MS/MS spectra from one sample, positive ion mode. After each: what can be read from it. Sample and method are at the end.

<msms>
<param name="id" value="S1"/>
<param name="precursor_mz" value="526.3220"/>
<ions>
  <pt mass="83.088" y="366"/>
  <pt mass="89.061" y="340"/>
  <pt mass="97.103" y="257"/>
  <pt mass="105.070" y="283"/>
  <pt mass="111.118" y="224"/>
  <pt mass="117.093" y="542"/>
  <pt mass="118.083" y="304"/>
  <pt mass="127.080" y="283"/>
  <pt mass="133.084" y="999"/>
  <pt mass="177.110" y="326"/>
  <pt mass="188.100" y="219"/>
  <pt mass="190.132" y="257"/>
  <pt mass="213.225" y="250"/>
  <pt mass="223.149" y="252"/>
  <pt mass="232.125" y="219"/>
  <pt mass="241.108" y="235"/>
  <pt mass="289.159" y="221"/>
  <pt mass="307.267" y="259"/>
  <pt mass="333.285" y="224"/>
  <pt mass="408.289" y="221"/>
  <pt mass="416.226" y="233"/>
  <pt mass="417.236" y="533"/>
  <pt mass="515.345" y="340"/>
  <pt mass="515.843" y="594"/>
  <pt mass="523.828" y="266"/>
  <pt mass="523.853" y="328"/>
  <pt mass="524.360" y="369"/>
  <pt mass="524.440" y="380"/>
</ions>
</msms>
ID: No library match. No confident formula. Fragments with one fitting formula: 111.118 C8H15+, 89.061 C4H9O2+, 83.088 C6H11+. Commonly read as 89.061 (polyethylene glycol unit), though other structures fit. Eluted at 7.1 min.

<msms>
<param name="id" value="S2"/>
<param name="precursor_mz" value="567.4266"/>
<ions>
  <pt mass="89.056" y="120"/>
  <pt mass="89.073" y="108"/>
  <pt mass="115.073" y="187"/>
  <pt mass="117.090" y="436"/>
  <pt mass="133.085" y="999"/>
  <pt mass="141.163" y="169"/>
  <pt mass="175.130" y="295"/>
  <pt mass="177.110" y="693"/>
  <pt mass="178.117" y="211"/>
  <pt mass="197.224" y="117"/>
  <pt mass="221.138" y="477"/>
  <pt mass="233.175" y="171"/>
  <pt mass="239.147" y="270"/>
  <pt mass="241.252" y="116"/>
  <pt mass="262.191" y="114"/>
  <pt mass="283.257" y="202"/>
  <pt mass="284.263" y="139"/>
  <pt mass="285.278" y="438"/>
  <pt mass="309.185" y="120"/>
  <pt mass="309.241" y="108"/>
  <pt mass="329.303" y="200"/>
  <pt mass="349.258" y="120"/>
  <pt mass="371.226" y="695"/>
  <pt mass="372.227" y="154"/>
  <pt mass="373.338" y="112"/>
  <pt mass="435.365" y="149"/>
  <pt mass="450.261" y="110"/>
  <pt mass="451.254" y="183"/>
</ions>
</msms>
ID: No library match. No confident formula. Fragments with one fitting formula: 141.163 C10H21+, 89.073 C3H9N2O+. Eluted at 7.3 min.

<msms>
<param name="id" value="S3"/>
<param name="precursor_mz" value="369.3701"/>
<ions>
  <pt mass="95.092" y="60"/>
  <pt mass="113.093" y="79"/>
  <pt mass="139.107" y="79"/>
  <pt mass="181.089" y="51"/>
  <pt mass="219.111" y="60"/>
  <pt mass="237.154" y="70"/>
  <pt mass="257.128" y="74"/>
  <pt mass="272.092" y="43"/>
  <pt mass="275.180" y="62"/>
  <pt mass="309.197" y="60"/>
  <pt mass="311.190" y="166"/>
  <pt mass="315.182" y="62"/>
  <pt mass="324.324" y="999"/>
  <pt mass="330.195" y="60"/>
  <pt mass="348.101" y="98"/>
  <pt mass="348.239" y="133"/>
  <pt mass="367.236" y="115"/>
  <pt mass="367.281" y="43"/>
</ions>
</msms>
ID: Best ion formula, uncertain: C24H49O2+. This ion alone may not settle the call. Eluted at 6.8 min.

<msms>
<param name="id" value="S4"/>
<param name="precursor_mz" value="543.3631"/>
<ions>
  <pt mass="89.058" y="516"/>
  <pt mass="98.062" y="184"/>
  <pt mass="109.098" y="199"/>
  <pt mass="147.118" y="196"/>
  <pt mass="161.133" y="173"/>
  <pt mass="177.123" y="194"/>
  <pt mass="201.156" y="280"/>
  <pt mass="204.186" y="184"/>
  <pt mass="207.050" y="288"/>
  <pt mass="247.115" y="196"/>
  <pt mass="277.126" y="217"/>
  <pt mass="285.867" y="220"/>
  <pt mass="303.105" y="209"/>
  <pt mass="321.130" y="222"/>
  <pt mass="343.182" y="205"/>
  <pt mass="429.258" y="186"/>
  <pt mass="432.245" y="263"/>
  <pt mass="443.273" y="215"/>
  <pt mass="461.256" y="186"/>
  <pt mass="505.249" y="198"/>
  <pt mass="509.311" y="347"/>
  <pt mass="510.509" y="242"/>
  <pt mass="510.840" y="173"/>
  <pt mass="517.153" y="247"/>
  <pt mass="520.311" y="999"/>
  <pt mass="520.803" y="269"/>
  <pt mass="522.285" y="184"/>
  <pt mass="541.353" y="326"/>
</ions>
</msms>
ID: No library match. No confident formula. Fragments with one fitting formula: 98.062 C5H8NO+, 89.058 C4H9O2+. Commonly read as 89.058 (polyethylene glycol unit), though other structures fit. Eluted at 6.5 min.

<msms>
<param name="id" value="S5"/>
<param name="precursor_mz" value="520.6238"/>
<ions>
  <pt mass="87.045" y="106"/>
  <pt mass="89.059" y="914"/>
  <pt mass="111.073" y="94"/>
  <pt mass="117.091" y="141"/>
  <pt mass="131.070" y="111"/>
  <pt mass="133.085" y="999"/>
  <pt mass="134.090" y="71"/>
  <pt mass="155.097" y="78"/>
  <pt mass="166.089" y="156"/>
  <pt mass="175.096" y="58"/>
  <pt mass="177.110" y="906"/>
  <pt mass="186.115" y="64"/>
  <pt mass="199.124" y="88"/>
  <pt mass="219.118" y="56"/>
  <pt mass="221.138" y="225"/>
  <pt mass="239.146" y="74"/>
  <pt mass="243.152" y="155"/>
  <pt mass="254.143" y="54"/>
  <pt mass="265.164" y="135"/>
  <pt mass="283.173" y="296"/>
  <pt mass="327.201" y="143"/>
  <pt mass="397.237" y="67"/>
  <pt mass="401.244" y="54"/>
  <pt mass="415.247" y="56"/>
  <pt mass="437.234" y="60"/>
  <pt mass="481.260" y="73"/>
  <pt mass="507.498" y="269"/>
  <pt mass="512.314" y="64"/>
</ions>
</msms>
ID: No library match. No confident formula. Fragments with one fitting formula: 89.059 C4H9O2+, 87.045 C4H7O2+. Commonly read as 89.059 (polyethylene glycol unit), though other structures fit. Eluted at 3.8 min.

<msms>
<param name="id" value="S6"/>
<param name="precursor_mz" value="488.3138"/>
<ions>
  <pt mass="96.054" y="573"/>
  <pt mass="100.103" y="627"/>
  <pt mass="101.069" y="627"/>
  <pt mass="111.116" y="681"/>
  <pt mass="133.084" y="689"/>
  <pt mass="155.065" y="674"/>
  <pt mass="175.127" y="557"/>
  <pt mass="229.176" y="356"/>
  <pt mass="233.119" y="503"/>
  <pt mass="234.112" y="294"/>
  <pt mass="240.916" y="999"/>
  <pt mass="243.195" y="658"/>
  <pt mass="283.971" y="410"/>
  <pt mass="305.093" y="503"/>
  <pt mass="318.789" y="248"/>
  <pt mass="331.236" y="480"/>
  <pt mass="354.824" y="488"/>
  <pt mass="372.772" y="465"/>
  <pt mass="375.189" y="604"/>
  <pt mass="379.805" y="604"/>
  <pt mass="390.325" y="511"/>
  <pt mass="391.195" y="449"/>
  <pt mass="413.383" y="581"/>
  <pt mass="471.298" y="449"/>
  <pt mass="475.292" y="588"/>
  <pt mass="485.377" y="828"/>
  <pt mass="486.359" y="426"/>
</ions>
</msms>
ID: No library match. No confident formula. Fragments with one fitting formula: 111.116 C8H15+, 101.069 C4H9N2O+. Eluted at 8.3 min.

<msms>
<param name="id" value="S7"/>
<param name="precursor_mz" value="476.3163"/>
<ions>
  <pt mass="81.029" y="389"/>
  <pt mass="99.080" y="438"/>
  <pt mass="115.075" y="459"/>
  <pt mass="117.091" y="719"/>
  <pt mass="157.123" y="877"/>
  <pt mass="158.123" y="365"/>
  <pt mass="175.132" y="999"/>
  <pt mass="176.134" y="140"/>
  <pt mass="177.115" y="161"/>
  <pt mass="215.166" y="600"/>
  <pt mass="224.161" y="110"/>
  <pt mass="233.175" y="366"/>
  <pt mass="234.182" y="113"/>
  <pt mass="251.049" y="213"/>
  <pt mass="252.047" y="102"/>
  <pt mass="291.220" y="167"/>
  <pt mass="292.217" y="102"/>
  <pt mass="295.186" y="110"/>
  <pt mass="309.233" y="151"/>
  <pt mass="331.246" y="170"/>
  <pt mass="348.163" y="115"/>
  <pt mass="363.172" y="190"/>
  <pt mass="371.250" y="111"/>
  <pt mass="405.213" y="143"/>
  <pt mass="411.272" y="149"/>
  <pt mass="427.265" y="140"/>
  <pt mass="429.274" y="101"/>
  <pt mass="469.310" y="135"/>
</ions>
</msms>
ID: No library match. Ranked ion formulas (unconfirmed): C24H47NO6P+ (84% of fragment height). Eluted at 7.5 min.

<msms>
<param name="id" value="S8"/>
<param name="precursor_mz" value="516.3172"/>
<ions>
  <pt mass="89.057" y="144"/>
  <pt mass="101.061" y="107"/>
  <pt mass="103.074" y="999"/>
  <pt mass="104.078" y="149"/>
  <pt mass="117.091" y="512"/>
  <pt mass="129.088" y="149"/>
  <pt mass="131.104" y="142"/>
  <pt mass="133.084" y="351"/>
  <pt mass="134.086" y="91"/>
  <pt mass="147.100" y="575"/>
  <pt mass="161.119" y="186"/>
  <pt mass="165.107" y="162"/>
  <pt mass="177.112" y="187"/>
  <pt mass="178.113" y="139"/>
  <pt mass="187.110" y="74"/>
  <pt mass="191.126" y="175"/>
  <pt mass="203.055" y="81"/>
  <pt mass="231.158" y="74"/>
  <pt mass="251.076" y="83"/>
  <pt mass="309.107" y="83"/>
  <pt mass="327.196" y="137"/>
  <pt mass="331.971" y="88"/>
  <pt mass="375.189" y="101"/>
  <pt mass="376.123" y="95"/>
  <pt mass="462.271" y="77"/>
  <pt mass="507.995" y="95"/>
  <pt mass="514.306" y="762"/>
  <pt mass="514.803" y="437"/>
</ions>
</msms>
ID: Best ion formula, uncertain: C26H46NO9+. Estimated probability 0.59. Eluted at 4.3 min.
Fragment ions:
  101.061 C5H9O2+
  103.074 C5H11O2+
  117.091 C6H13O2+
  147.100 C7H15O3+
  177.112 C8H17O4+
  191.126 C9H19O4+
  203.055 C8H11O6+
  231.158 C12H23O4+
  251.076 C9H15O8+
  462.271 C22H40NO9+

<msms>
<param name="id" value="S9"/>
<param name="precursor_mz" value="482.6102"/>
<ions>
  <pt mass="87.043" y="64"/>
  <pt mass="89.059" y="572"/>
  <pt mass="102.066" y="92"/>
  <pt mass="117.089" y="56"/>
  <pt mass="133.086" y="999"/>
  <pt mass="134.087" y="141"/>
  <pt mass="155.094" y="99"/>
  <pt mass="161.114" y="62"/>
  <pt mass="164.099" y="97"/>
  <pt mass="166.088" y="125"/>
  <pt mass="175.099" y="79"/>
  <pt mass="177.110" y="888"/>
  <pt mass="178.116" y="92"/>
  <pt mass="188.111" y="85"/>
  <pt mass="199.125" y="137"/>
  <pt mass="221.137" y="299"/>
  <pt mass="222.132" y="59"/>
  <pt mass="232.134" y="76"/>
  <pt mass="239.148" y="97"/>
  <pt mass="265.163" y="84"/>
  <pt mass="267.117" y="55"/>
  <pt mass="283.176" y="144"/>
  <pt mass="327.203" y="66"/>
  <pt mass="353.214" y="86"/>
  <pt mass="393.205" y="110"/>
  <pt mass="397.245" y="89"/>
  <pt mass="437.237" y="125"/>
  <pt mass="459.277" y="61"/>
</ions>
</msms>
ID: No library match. No confident formula. Fragments with one fitting formula: 89.059 C4H9O2+, 87.043 C4H7O2+. Commonly read as 89.059 (polyethylene glycol unit), though other structures fit. Eluted at 3.8 min.

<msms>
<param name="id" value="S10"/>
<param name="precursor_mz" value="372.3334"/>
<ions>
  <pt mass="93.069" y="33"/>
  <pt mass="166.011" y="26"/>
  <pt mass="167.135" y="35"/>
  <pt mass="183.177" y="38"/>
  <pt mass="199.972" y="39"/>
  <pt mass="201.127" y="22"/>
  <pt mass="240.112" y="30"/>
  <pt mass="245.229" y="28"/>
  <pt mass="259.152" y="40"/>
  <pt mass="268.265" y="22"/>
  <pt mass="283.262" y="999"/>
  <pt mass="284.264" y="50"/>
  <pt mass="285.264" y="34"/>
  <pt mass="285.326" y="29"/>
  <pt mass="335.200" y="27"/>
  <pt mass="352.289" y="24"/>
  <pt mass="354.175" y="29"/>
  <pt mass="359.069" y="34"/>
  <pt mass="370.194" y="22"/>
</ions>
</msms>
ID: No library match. No confident formula. Eluted at 6.3 min.

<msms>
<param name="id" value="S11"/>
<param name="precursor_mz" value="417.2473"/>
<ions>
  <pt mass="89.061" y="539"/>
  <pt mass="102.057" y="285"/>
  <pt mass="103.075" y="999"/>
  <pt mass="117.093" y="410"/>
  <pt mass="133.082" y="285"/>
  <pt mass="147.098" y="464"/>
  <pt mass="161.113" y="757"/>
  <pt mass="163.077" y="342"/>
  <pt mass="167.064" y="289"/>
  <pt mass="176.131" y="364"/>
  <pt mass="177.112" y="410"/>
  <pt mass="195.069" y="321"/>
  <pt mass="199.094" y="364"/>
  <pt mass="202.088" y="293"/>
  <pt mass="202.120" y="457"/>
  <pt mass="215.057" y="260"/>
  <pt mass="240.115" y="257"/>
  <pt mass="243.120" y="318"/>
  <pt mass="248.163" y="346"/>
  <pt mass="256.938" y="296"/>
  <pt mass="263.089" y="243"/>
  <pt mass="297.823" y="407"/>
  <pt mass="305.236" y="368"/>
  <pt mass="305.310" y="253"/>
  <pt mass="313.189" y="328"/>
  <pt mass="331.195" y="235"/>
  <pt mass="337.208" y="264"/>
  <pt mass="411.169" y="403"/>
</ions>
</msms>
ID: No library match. No confident formula. Fragments with one fitting formula: 102.057 C4H8NO2+, 89.061 C4H9O2+. Commonly read as 89.061 (polyethylene glycol unit), though other structures fit. Eluted at 4.2 min.

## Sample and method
Source: Homo sapiens
Acquired on: maXis
Study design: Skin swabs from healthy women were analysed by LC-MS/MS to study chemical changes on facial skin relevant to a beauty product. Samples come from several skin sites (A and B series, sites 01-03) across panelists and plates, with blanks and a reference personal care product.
Material: facial skin swab
Clinical group: healthy
Method: C18 reverse phase, ESI positive, maXis
Extract: ethanol-water 1:1
Project: Shiseido skin samples
